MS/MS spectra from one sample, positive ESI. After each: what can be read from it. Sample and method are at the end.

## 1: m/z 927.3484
strong (>30%): 296.065 [C15H10N3O4+]
medium (5-30%): 927.355 [C44H55N4O18+ precursor] 297.071 275.091
weak (<5%): 653.300 475.261 474.259 459.176 [C23H27N2O8+] 440.215 439.212 295.057
Result: Tentative composition C44H55N4O18+. (p = 0.51). Eluted at 6.4 min.

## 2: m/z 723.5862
strong (>30%): 723.586 [C42H79N2O7+ precursor] 340.320 [C21H42NO2+] 102.091 [C5H12NO+]
medium (5-30%): 341.324 302.197 [C15H28NO5+] 283.263 [C18H35O2+] 184.169 [C11H22NO+] 128.107 [C7H14NO+] 123.117 [C9H15+] 84.081 [C5H10N+]
weak (<5%): 366.336 103.095 81.070 [C6H9+] 69.070
Result: Tentative composition C42H79N2O7+. (p = 0.76). Eluted at 6.1 min.

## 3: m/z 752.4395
strong (>30%): 99.080 [C6H11O+] 71.085 [C5H11+]
medium (5-30%): 359.206 [C18H31O7+] 341.195 [C18H29O6+] 243.122 [C12H19O5+] 127.039 [C6H7O3+] 109.028 [C6H5O2+] 97.028 [C5H5O2+] 69.033 [C4H5O+]
weak (<5%): 225.112 183.101 [C10H15O3+] 145.049 100.084 81.033
Result: Tentative composition C36H66NO15+. (p = 0.61). Eluted at 6.6 min.

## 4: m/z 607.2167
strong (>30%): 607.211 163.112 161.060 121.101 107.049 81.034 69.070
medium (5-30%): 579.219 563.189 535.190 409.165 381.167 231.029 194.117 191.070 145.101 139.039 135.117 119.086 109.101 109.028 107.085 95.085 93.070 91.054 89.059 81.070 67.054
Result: Ranked ion formulas (unconfirmed): C33H35O11+, score 0.75. The first would be C33H34O11 as [M+H]+. If C33H35O11+: peaks explained: 563.189 C31H31O10+, 409.165 C24H25O6+, 231.029 C12H7O5+, 191.070 C11H11O3+, 163.112 C11H15O+, 161.060 C10H9O2+, 145.101 C11H13+, 139.039 C7H7O3+, 135.117 C10H15+, 121.101 C9H13+, 119.086 C9H11+, 109.101 C8H13+, 109.028 C6H5O2+, 107.085 C8H11+, 107.049 C7H7O+, 95.085 C7H11+, 93.070 C7H9+, 91.054 C7H7+, 89.059 C4H9O2+, 81.070 C6H9+, 81.034 C5H5O+, 69.070 C5H9+, 67.054 C5H7+. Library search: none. Eluted at 6.3 min.

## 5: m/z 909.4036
strong (>30%): 275.091 [C15H15O5+]
medium (5-30%): 439.210 [C26H31O6+] 437.195 [C26H29O6+] 296.065 276.094 274.083 231.065 [C13H11O4+] 163.111 [C11H15O+] 121.065 [C8H9O+] 109.101 [C8H13+] 107.049 [C7H7O+] 69.070 [C5H9+]
weak (<5%): 891.395 440.213 277.097 273.077 257.080 [C15H13O4+] 219.100 175.075 174.067 164.115 145.101 121.101 [C9H13+] 107.086 [C8H11+] 95.085 95.049 93.070 [C7H9+] 69.033
Result: Tentative composition C52H61O14+. This ion alone may not settle the call. (p = 0.68). Eluted at 6.7 min.

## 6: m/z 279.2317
strong (>30%): 279.231 [C18H31O2+ precursor] 197.119 149.023 149.012 123.117 [C9H15+] 109.101 [C8H13+] 95.085 [C7H11+] 81.070 [C6H9+] 67.054 [C5H7+]
medium (5-30%): 263.236 245.226 238.146 237.175 218.134 172.028 167.023 149.133 [C11H17+] 147.117 [C11H15+] 137.132 [C10H17+] 135.117 [C10H15+] 133.101 [C10H13+] 131.002 121.101 [C9H13+] 107.085 [C8H11+] 97.101 [C7H13+] 83.085 [C6H11+] 69.070 [C5H9+] 57.070 [C4H9+]
Result: Composition C18H31O2+; not identified further. (p = 1.00). Eluted at 6.4 min.

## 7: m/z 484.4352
strong (>30%): 484.435 [C29H58NO4+ precursor] 340.320 [C21H42NO2+] 283.263 [C18H35O2+]
medium (5-30%): 341.324 300.289 [C18H38NO2+] 129.091 [C7H13O2+] 123.117 [C9H15+] 102.091 [C5H12NO+] 85.065 [C5H9O+] 73.028 [C3H5O2+] 62.060 [C2H8NO+]
weak (<5%): 284.267 103.075 [C5H11O2+] 95.085 84.081 81.070 [C6H9+] 69.070 59.049 [C3H7O+]
Result: Tentative composition C29H58NO4+. (p = 0.88). Eluted at 6.7 min.

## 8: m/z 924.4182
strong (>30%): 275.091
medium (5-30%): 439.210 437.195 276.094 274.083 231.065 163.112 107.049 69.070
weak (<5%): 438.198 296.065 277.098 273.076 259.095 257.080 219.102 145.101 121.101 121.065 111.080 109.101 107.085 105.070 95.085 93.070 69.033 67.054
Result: Fragments with one fitting formula: 163.112 C11H15O+, 107.049 C7H7O+, 69.070 C5H9+. Formula: undetermined. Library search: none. Eluted at 6.7 min.

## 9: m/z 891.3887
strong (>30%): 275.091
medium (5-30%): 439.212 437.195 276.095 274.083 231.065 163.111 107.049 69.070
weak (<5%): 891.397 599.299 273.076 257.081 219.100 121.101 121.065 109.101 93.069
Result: Fragments with one fitting formula: 163.111 C11H15O+, 107.049 C7H7O+, 69.070 C5H9+. Formula: undetermined. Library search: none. Eluted at 6.1 min.

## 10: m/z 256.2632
strong (>30%): 256.263 [C16H34NO+ precursor]
medium (5-30%): 88.076 [C4H10NO+] 57.070 [C4H9+]
weak (<5%): 245.951 227.082 214.216 [C13H28NO+] 197.080 154.168 139.956 132.868 102.092 [C5H12NO+] 95.085 [C7H11+] 89.060 71.085 [C5H11+] 71.049 [C4H7O+]
Result: C16H34NO+; most likely C16H33NO as [M+H]+. No structure assigned. (p = 0.75). Eluted at 6.7 min.
Candidates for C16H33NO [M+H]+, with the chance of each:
  N-propan-2-yltridecanamide, CCCCCCCCCCCCC(=O)NC(C)C: 16%
  Palmitamide, CCCCCCCCCCCCCCCC(N)=O: 4%
  N-propyltridecanamide, CCCCCCCCCCCCC(=O)NCCC: 3%
  other: 77%

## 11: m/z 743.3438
strong (>30%): 743.344 [C34H56NaO16+ precursor]
medium (5-30%): 683.323 [C32H52NaO14+] 601.514 441.209 [C20H34NaO9+] 339.288 325.125 [C14H22NaO7+] 308.294 307.283 306.278 265.104 [C12H18NaO5+] 127.039 [C6H7O3+] 109.028 [C6H5O2+] 99.080 [C6H11O+] 97.028 [C5H5O2+] 81.033 [C5H5O+] 71.085 [C5H11+]
weak (<5%): 684.323 627.258 602.518 381.187 [C18H30NaO7+] 337.274 [C21H37O3+] 275.090 [C15H15O5+] 243.123 [C12H19O5+] 95.085 [C7H11+] 83.085 [C6H11+] 81.070 [C6H9+] 69.070 [C5H9+] 67.054 [C5H7+]
Result: C34H56NaO16+; most likely C34H56O16 as [M+Na]+. No structure assigned. (p = 0.95). Eluted at 6.3 min.

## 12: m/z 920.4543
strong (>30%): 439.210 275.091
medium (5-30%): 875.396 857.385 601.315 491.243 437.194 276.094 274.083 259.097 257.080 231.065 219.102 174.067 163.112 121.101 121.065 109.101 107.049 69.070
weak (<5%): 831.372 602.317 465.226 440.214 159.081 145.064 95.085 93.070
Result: Fragments with one fitting formula: 163.112 C11H15O+, 121.101 C9H13+, 121.065 C8H9O+, 109.101 C8H13+, 107.049 C7H7O+, 69.070 C5H9+. Formula: undetermined. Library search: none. Eluted at 6.1 min.

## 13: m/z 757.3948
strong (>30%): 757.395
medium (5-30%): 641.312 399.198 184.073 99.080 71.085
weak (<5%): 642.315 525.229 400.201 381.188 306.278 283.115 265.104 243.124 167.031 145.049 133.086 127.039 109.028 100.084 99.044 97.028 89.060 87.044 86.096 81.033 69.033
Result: Fragments with one fitting formula: 145.049 C6H9O4+, 133.086 C6H13O3+, 127.039 C6H7O3+, 109.028 C6H5O2+, 99.080 C6H11O+, 99.044 C5H7O2+, 97.028 C5H5O2+, 89.060 C4H9O2+, 86.096 C5H12N+, 81.033 C5H5O+, 71.085 C5H11+, 69.033 C4H5O+. Formula: undetermined. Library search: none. Eluted at 6.5 min.

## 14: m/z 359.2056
strong (>30%): 99.080 [C6H11O+] 71.085 [C5H11+]
medium (5-30%): 340.226 243.122 [C12H19O5+] 214.107 127.039 [C6H7O3+] 109.028 [C6H5O2+] 97.028 [C5H5O2+] 81.033 [C5H5O+] 69.033 [C4H5O+]
weak (<5%): 341.231 183.101 170.117 100.083 99.044 85.028
Result: Tentative composition C18H31O7+. A better scan would help confirm this. (p = 0.82). Eluted at 6.6 min.

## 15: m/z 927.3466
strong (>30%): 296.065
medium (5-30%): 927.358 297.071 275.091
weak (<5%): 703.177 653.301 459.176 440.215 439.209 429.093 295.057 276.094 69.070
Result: Tentative composition C44H55N4O18+. Eluted at 6.7 min.

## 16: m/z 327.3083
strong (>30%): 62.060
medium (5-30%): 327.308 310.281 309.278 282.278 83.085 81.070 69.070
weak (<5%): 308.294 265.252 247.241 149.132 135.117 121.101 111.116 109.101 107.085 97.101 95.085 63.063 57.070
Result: Tentative composition C20H40NO2+. The selected precursor is its M+1 isotope peak. (p = 0.72). Eluted at 6.2 min.

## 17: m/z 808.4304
strong (>30%): 99.080 [C6H11O+] 71.086 [C5H11+]
medium (5-30%): 285.133 [C14H21O6+] 243.122 [C12H19O5+] 127.039 [C6H7O3+] 113.060 [C6H9O2+] 109.028 [C6H5O2+] 97.028 [C5H5O2+] 81.033 [C5H5O+] 74.096 71.049 [C4H7O+]
weak (<5%): 355.174 331.175 313.165 275.091 257.102 225.111 215.091 [C10H15O5+] 155.070 131.070 100.083 69.034 [C4H5O+]
Result: C38H66NO17+; most likely C38H62O17 as [M+NH4]+. No structure assigned. (p = 0.76). Eluted at 6.7 min.

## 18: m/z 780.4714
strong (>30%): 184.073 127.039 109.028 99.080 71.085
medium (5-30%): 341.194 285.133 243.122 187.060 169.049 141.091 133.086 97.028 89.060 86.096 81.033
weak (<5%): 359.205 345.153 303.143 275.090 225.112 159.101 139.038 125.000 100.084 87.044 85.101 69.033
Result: Fragments with one fitting formula: 141.091 C8H13O2+, 133.086 C6H13O3+, 127.039 C6H7O3+, 109.028 C6H5O2+, 99.080 C6H11O+, 97.028 C5H5O2+, 89.060 C4H9O2+, 86.096 C5H12N+, 81.033 C5H5O+, 71.085 C5H11+. Formula: undetermined. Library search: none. Eluted at 6.6 min.

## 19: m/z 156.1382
strong (>30%): 114.091 [C6H12NO+] 58.065 [C3H8N+]
medium (5-30%): 156.138 [C9H18NO+ precursor] 116.107 [C6H14NO+] 115.095
weak (<5%): 138.027 116.071 97.065 83.049 69.070
Result: C9H18NO+; most likely C9H17NO as [M+H]+. No structure assigned. (p = 0.80). Eluted at 6.2 min.
Candidates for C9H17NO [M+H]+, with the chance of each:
  Triacetonamine, CC1(C)CC(=O)CC(C)(C)N1: 30%
  3-amino-3,5,5-trimethylcyclohexan-1-one, CC1(C)CC(=O)CC(C)(N)C1: 18%
  other: 52%

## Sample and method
Instrument: Q Exactive
Method: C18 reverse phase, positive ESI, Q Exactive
Run type: blank
Project: Chemical and Genetic Fungal Diversity
